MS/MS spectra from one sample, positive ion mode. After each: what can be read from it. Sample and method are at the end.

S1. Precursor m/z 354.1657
120.081 100 <C8H10N+>
207.110 17
189.089 13 <C10H11N3O+•>
121.084 11
171.074 11
103.054 11 <C8H7+>
162.091 8 <C10H12NO+ (loss of C6H12N2O5)>
243.099 8
107.047 7
312.160 7
[M+H]+ of C16H23N3O6; a weak lead is Phe-Ser-Thr, CC(O)C(NC(=O)C(CO)NC(=O)C(N)Cc1ccccc1)C(=O)O or something close to it. Retention 104 s.
Ranked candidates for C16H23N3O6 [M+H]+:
  Ser-Phe-Thr, CC(O)C(NC(=O)C(Cc1ccccc1)NC(=O)C(N)CO)C(=O)O (7%)
  Phe-Ser-Thr, CC(O)C(NC(=O)C(CO)NC(=O)C(N)Cc1ccccc1)C(=O)O (6%)
  not listed (87%)

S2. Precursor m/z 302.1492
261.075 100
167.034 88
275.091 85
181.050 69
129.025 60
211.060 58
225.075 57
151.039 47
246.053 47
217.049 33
Unknown. Retention 107 s.

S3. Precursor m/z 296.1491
237.076 100 <C12H13O5+ (loss of C3H9N)>
161.023 36 <C9H5O3+ (loss of C6H17NO2)>
193.050 36 <C10H9O4+ (loss of C5H13NO)>
136.076 24 <C8H10NO+ (loss of C7H12O4)>
133.029 18 <C8H5O2+ (loss of C7H17NO3)>
222.053 9
238.076 8
120.081 6 <C8H10N+ (loss of C7H12O5)>
86.095 6
162.028 4
Tentatively COc1cc(C=CC(=O)OCC[N+](C)(C)C)cc(O)c1O (C15H22NO5, [M]+). Retention 138 s.
Ranked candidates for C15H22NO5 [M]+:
  COc1cc(C=CC(=O)OCC[N+](C)(C)C)cc(O)c1O (66%)
  not listed (34%)

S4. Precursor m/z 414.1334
133.043 100 <C4H9N2OS+>
179.047 42
107.048 36 <C7H7O+>
121.028 36 <C7H5O2+>
162.022 29 <C5H8NO3S+>
233.060 13 <C16H9O2+ (loss of CH15N3O5S)>
144.010 9
84.045 8 <C4H6NO+>
134.044 8
308.094 7 <C15H18NO4S+ (loss of C2H6N2O3)>
C17H24N3O7S+; most likely C17H23N3O7S as [M+H]+. No structure assigned. Retention 162 s.
Ranked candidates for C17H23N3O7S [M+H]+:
  S-(4-Hydroxybenzyl)glutathione, NC(CCC(=O)NC(CSCc1ccc(O)cc1)C(=O)NCC(=O)O)C(=O)O (14%)
  O=C(O)CNC(=O)C(CS)NC(=O)CCC(NCc1ccccc1O)C(=O)O (7%)
  C=CC=CC=CC(=O)NC(CCC(=O)NC(CS)C(=O)NCC(=O)O)C(=O)O (4%)
  not listed (75%)

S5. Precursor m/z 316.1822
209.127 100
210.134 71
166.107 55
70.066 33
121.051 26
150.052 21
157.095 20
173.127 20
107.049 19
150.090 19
Fragments with one fitting formula: 70.066 C4H8N+. Often a marker: 70.066 (proline immonium); isomers are possible. Retention 166 s.

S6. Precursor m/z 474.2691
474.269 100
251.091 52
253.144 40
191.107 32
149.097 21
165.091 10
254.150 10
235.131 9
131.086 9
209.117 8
Fragments with one fitting formula: 131.086 C10H11+. Retention 169 s.

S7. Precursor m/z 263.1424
129.101 100 <C6H13N2O+ (loss of C5H10O2S)>
84.082 60 <C5H10N+ (loss of C6H13NO3S)>
136.075 38 <C8H10NO+ (loss of C3H13NO2S)>
104.054 29
86.097 26 <C5H12N+ (loss of C6H11NO3S)>
120.080 21 <C8H10N+ (loss of C3H13NO3S)>
91.054 18 <C7H7+ (loss of C4H16N2O3S)>
61.012 15
119.049 15 <C8H7O+ (loss of C3H16N2O2S)>
110.070 14
[M+H]+ of C11H22N2O3S; a weak lead is Leu-met, CSCCC(NC(=O)C(N)CC(C)C)C(=O)O or something close to it. This spectrum alone may not be enough to confirm it. Retention 171 s.
Ranked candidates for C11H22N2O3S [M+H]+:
  Leu-met, CSCCC(NC(=O)C(N)CC(C)C)C(=O)O (31%)
  H-Ile-Met-OH, CCC(C)C(N)C(=O)NC(CCSC)C(=O)O (6%)
  not listed (63%)

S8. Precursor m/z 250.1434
147.044 100 <C9H7O2+ (loss of C5H13NO)>
191.070 87 <C11H11O3+ (loss of C3H9N)>
119.049 17 <C8H7O+ (loss of C6H13NO2)>
148.047 9
192.072 8
91.053 4
110.070 3
Tentatively 4-Coumaroylcholine, C[N+](C)(C)CCOC(=O)C=Cc1ccc(O)cc1 (C14H20NO3, [M]+). Retention 171 s.
Ranked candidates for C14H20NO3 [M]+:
  4-Coumaroylcholine, C[N+](C)(C)CCOC(=O)C=Cc1ccc(O)cc1 (61%)
  not listed (39%)

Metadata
Source given for the study: food metagenome
Acquired on: maXis
Preparation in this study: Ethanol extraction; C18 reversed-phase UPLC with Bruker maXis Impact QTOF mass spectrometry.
Sample: method: C18 RP-UPLC, Bruker maXis Impact QTOF; extract: ethanol; material: food
Study: ONR - Human Diet - QTOF
